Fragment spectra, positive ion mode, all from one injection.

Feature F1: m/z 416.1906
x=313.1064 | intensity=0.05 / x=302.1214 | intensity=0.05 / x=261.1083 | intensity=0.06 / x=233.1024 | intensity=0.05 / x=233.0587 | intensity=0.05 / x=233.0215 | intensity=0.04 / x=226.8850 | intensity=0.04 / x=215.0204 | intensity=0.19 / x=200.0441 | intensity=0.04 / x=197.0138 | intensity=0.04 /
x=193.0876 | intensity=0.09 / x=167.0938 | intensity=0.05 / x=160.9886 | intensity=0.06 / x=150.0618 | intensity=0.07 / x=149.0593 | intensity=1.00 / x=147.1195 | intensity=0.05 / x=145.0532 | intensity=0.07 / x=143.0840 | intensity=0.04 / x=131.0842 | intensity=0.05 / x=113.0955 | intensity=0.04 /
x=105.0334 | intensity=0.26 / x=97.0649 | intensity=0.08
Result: Tentative composition C19H30NO9+. A better scan would help confirm this. Eluted at 287 s.
Chance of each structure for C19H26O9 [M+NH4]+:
0.12 O=C(O)CCC(=O)OCCOCCOCCOCCOC(=O)c1ccccc1 (in silico)
0.88 other
Peak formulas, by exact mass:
97.0649 C6H9O+
105.0334 C7H5O+
131.0842 C10H11+
149.0593 C9H9O2+
233.1024 C10H17O6+
302.1214 C13H20NO7+
313.1064 C18H17O5+

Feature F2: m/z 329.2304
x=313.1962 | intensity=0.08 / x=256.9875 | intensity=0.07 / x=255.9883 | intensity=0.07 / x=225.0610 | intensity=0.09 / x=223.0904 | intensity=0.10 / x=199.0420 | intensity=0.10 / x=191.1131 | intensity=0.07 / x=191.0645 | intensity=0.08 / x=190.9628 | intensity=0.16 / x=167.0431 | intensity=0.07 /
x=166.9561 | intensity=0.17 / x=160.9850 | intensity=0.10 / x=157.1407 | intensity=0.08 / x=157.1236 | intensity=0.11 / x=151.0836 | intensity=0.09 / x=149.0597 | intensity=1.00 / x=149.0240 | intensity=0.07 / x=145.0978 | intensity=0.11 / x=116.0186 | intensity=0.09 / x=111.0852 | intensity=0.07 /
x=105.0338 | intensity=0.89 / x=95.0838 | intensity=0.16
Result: Tentative composition C18H33O5+. A better scan would help confirm this. Eluted at 318 s.
Peak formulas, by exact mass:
105.0338 C7H5O+
149.0597 C9H9O2+

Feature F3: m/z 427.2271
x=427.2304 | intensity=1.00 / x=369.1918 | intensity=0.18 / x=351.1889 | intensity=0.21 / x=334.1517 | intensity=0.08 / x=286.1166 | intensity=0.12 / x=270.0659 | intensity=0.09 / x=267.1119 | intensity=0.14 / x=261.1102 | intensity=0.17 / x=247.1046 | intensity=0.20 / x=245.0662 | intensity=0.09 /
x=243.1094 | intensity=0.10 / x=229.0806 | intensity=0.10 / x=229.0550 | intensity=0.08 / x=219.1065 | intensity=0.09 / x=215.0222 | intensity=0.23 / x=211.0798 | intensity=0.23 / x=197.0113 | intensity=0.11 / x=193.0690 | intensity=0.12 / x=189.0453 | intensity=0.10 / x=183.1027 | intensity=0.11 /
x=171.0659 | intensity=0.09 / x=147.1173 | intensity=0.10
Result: Tentative composition C20H36NaO8+. This ion alone may not settle the call. Eluted at 301 s.

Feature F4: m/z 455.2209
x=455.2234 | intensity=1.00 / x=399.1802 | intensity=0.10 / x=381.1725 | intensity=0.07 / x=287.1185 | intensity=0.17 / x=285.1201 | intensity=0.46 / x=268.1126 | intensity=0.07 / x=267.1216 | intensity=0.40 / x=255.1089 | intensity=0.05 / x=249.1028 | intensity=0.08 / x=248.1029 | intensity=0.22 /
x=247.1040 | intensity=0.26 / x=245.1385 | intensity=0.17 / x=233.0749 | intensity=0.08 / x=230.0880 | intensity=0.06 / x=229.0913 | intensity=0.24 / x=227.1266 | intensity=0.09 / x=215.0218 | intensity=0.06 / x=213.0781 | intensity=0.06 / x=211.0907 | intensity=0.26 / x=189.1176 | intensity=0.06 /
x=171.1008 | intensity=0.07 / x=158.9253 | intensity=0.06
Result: Tentative composition C21H36NaO9+. This ion alone may not settle the call. Eluted at 308 s.

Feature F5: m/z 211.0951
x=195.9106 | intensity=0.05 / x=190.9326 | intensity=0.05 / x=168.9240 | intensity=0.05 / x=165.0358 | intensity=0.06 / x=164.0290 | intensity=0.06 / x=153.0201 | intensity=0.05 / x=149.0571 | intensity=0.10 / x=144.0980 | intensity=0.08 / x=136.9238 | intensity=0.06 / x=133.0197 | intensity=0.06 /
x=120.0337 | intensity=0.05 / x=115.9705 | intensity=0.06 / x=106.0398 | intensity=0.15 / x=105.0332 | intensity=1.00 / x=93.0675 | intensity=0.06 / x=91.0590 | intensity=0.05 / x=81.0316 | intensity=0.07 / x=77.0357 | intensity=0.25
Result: Likely formula C11H14O4 ([M+H]+, ion C11H15O4+). A better scan would help confirm this. Eluted at 302 s.
Chance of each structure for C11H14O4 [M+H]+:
0.37 2-(2-Hydroxyethoxy)ethyl benzoate, O=C(OCCOCCO)c1ccccc1
0.03 dimethyl non-2-en-4-ynedioate, COC(=O)C=CC#CCCCC(=O)OC
0.60 other
Peak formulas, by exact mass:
105.0332 C7H5O+

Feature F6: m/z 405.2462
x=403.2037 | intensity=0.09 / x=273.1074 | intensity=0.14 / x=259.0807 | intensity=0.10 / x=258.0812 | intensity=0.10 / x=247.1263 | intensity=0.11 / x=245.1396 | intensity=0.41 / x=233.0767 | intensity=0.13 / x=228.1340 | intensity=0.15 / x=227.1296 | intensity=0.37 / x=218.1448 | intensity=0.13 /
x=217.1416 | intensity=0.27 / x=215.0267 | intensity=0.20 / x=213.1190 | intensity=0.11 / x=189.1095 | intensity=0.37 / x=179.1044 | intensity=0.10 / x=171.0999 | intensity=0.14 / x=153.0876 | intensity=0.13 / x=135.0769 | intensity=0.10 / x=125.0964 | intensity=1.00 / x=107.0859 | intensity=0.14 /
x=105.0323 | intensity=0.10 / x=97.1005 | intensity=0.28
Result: Tentative composition C20H37O8+. Eluted at 300 s.

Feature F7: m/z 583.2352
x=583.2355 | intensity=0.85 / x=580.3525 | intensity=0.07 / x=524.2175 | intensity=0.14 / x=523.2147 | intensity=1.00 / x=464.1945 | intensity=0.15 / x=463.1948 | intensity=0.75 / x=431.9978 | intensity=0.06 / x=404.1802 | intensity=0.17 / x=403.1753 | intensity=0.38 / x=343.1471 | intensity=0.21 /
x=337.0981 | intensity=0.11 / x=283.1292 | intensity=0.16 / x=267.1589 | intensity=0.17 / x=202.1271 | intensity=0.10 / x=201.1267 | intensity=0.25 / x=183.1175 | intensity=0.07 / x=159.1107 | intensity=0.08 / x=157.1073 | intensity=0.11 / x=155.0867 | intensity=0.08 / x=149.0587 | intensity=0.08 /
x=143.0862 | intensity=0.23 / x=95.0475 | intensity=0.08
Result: Tentative composition C26H40NaO13+. A better scan would help confirm this. Eluted at 318 s.
Peak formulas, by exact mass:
149.0587 C9H9O2+
201.1267 C14H17O+
267.1589 C15H23O4+
283.1292 C16H20NaO3+
337.0981 C9H21O13+
583.2355 precursor

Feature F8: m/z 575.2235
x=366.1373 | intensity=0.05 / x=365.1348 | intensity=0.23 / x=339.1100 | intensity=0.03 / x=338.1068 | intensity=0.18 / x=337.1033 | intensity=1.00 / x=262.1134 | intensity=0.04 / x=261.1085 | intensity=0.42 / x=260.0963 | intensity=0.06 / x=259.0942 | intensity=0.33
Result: Tentative composition C31H36NaO9+. Eluted at 308 s.
Peak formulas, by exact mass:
259.0942 C13H16NaO4+
261.1085 C13H18NaO4+
337.1033 C18H18NaO5+
365.1348 C20H22NaO5+

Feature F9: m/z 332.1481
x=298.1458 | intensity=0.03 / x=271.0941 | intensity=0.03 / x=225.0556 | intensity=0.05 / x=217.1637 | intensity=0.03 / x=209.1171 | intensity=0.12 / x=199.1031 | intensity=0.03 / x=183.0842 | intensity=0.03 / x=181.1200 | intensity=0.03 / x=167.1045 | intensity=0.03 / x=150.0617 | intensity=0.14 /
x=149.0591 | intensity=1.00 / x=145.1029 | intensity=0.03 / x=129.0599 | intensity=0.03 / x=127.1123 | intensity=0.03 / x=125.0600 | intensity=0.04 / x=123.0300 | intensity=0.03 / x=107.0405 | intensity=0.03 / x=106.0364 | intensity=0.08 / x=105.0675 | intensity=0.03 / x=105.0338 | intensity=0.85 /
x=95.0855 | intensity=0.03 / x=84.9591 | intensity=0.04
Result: Tentative composition C18H22NO5+. A better scan would help confirm this. Eluted at 273 s.
Peak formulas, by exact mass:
105.0338 C7H5O+
149.0591 C9H9O2+
209.1171 C12H17O3+

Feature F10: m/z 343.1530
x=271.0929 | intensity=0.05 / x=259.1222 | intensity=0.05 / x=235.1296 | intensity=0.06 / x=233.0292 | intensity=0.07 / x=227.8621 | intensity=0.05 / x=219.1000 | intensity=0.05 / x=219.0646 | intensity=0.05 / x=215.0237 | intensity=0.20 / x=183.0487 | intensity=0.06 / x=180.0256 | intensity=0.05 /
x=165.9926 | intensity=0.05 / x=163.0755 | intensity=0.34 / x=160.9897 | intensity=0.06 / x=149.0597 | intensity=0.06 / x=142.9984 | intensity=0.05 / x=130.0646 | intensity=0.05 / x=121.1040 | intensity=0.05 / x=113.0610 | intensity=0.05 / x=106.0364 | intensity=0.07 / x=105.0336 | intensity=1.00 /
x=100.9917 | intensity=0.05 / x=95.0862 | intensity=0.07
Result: Likely Di(propylene glycol) dibenzoate, CC(COCC(C)OC(=O)c1ccccc1)OC(=O)c1ccccc1 or a close isomer (C20H22O5, [M+H]+). Likely class: Benzene and substituted derivatives. Eluted at 301 s.
Chance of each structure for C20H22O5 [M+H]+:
0.43 Di(propylene glycol) dibenzoate, CC(COCC(C)OC(=O)c1ccccc1)OC(=O)c1ccccc1
0.08 2-(2-benzoyloxypropoxy)propyl benzoate, CC(COC(=O)c1ccccc1)OCC(C)OC(=O)c1ccccc1
0.49 other
Peak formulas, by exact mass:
95.0862 C7H11+
105.0336 C7H5O+
149.0597 C9H9O2+
163.0755 C10H11O2+
219.0646 C12H11O4+
219.1000 C13H15O3+

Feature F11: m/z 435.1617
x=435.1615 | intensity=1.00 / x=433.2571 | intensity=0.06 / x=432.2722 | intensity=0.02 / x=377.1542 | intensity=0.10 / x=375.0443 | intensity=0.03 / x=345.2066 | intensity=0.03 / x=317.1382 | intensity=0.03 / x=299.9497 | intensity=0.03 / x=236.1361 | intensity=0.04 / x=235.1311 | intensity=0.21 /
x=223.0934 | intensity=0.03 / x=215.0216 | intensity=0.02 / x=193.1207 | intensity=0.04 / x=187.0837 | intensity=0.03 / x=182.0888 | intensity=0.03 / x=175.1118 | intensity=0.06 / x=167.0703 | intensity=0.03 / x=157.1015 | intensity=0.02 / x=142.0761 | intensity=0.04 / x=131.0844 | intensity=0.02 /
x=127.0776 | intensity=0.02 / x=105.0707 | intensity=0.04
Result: Tentative composition C20H28NaO9+. Eluted at 305 s.
Peak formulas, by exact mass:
131.0844 C10H11+
157.1015 C12H13+
167.0703 C9H11O3+
175.1118 C12H15O+
193.1207 C12H17O2+
223.0934 C10H16NaO4+
235.1311 C14H19O3+
317.1382 C18H21O5+
377.1542 C18H26NaO7+ (loss of C2H2O2)
435.1615 precursor

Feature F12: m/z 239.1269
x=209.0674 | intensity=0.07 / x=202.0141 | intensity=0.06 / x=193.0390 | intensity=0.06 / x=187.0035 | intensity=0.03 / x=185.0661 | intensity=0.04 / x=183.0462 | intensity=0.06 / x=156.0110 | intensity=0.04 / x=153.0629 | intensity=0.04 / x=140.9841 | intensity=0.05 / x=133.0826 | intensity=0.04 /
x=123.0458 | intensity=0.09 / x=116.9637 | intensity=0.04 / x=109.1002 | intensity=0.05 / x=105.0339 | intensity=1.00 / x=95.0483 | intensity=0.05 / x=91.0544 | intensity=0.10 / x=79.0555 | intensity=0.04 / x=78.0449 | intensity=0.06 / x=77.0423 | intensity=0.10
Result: Likely formula C13H18O4 ([M+H]+, ion C13H19O4+). Likely class: Benzene and substituted derivatives. Eluted at 322 s.
Chance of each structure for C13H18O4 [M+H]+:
0.09 CCC(O)COCCOC(=O)c1ccccc1 (in silico)
0.04 3-hydroperoxyhexyl benzoate, CCCC(CCOC(=O)c1ccccc1)OO
0.87 other
Peak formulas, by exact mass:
91.0544 C7H7+
95.0483 C6H7O+
105.0339 C7H5O+
109.1002 C8H13+

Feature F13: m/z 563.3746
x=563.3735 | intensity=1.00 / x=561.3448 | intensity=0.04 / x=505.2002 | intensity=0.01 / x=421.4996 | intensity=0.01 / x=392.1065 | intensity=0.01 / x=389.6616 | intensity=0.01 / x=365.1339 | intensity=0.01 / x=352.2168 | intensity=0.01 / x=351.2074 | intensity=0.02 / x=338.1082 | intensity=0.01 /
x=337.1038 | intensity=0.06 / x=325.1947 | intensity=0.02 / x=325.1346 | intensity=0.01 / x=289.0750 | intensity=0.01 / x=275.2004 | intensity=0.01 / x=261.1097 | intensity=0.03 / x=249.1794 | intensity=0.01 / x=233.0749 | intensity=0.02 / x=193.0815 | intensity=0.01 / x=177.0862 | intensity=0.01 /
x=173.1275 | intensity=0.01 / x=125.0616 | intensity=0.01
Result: Unknown. Eluted at 315 s.

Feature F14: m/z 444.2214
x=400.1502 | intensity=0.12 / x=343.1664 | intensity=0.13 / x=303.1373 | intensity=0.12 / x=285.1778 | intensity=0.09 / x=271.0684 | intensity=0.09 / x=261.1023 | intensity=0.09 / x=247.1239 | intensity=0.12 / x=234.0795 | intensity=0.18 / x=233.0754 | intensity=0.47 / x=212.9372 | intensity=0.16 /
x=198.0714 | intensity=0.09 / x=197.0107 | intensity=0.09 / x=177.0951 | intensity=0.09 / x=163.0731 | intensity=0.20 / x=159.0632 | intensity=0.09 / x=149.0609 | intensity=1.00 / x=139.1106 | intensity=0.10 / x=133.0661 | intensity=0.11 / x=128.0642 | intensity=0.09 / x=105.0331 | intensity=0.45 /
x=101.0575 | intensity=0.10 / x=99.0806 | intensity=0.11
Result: Tentative composition C21H34NO9+. A better scan would help confirm this. Eluted at 321 s.

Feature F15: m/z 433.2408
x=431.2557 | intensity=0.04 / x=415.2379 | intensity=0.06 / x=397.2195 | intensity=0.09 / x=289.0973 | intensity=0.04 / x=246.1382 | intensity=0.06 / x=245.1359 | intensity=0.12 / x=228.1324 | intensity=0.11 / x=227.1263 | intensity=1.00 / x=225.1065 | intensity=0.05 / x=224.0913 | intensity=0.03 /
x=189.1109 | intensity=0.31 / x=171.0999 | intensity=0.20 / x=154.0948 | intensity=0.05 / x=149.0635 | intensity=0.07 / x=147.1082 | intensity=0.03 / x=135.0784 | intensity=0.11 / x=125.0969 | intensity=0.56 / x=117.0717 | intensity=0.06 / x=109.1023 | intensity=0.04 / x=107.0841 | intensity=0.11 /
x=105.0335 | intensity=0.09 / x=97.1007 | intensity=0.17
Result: Tentative composition C21H37O9+. Eluted at 312 s.
Peak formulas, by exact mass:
97.1007 C7H13+
105.0335 C7H5O+
189.1109 C9H17O4+
227.1263 C12H19O4+
397.2195 C21H33O7+ (loss of 2 H2O)

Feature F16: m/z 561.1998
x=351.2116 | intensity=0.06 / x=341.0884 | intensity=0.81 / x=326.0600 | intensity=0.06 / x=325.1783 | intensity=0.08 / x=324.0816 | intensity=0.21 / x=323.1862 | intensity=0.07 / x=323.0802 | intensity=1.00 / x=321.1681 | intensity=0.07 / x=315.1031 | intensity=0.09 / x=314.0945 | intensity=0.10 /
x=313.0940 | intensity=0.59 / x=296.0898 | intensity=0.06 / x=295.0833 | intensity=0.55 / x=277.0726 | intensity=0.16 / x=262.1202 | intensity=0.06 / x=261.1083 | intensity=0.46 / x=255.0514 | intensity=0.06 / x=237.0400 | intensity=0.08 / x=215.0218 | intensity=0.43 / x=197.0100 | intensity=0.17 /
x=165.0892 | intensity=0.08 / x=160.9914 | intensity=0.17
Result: Likely formula C29H28F4N2O5 ([M+H]+, ion C29H29F4N2O5+). A better scan would help confirm this. Eluted at 291 s.
Chance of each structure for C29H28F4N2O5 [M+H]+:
0.21 COCCCOC(=O)Cc1ccc(C)cc1OCc1cc(-c2ccnc(CN)c2F)c2occ(C(F)(F)F)c2c1
0.79 other
Peak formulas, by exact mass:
160.9914 C5HF2NO3+•
326.0600 C18H10F2NO3+

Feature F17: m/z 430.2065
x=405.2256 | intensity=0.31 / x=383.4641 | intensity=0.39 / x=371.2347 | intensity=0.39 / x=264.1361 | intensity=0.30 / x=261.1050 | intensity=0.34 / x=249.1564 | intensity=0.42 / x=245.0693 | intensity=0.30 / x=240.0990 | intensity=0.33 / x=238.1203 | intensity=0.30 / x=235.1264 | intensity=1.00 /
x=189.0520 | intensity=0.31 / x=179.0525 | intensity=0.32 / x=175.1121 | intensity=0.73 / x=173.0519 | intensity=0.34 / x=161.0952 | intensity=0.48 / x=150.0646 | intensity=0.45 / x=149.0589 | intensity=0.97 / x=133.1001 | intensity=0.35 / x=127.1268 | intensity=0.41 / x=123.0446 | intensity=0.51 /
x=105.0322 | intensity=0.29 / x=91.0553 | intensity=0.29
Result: Tentative composition C20H32NO9+. A better scan would help confirm this. Eluted at 305 s.

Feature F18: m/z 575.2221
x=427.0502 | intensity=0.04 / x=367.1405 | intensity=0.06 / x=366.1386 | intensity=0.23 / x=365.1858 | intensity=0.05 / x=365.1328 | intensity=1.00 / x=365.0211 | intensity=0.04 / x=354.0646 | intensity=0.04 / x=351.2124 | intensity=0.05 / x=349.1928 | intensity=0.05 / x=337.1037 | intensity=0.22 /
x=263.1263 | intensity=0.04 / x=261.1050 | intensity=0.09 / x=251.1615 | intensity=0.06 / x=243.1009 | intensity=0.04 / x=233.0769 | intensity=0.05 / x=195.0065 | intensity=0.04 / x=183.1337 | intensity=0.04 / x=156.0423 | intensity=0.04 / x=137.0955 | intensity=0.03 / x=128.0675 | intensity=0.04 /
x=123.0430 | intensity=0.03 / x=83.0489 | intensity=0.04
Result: Tentative composition C31H36NaO9+. A better scan would help confirm this. Eluted at 280 s.

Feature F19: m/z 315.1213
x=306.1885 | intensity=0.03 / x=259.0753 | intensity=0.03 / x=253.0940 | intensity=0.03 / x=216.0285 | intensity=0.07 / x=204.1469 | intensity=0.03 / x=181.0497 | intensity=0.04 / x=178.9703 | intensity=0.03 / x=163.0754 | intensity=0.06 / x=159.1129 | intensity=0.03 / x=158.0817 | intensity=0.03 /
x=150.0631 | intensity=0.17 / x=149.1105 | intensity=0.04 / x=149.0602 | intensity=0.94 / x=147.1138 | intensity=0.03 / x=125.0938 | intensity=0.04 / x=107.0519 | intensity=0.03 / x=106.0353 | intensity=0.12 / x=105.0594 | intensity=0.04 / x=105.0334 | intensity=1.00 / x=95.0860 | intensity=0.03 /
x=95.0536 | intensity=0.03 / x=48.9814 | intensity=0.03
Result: Likely Diethylene glycol dibenzoate, O=C(OCCOCCOC(=O)c1ccccc1)c1ccccc1 or a close isomer (C18H18O5, [M+H]+). Likely class: Benzene and substituted derivatives. Eluted at 322 s.
Chance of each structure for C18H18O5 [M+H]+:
0.47 Diethylene glycol dibenzoate, O=C(OCCOCCOC(=O)c1ccccc1)c1ccccc1
0.53 other
Peak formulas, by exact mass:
105.0334 C7H5O+
149.0602 C9H9O2+
163.0754 C10H11O2+
181.0497 C9H9O4+

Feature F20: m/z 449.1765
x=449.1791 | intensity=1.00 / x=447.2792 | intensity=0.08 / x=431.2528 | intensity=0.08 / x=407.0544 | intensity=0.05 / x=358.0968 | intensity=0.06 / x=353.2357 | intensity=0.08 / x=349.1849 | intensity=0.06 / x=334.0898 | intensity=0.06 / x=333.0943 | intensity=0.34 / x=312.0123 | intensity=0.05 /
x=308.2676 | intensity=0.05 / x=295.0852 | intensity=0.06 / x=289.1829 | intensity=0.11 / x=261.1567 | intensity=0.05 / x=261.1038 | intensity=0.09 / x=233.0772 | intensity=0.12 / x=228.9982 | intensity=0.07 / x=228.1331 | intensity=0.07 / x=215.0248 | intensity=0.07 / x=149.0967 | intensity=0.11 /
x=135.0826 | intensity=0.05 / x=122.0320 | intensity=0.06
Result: Tentative composition C21H30NaO9+. A better scan would help confirm this. Eluted at 318 s.

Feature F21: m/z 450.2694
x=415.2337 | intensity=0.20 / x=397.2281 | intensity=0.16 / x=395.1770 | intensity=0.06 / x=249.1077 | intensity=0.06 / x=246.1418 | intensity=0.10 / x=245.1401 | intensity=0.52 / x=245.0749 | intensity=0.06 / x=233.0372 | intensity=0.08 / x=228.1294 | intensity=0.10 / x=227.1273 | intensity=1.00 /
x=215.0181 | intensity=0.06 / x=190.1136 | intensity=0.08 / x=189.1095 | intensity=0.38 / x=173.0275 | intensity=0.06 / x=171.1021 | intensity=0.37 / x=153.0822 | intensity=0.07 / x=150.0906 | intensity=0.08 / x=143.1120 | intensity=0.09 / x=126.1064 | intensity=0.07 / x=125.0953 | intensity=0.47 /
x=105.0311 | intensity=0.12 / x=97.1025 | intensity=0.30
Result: Tentative composition C21H40NO9+. A better scan would help confirm this. Eluted at 312 s.
Peak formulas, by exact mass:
125.0953 C8H13O+
150.0906 C9H12NO+
215.0181 C8H7O7+
227.1273 C12H19O4+
245.1401 C15H19NO2+•

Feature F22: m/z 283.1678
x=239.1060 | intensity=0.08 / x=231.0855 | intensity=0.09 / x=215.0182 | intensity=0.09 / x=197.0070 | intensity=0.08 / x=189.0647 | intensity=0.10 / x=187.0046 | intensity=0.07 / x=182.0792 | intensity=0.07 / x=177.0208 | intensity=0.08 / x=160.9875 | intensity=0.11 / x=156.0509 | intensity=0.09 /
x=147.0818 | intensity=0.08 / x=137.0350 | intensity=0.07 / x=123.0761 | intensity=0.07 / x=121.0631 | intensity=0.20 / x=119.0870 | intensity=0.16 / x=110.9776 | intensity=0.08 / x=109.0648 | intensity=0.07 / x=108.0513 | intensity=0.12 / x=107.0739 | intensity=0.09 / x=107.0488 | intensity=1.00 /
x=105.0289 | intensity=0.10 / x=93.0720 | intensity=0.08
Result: Tentative composition C19H23O2+. Eluted at 273 s.
Peak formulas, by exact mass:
107.0488 C7H7O+
109.0648 C7H9O+
239.1060 C16H15O2+ (loss of C3H8)

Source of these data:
Source: Homo sapiens
Mass spectrometer: maXis
Study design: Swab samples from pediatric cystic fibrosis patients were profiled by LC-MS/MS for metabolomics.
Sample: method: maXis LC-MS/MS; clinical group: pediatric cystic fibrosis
Study: Pediatric CF samples
Tags: Cystic fibrosis, pediatric
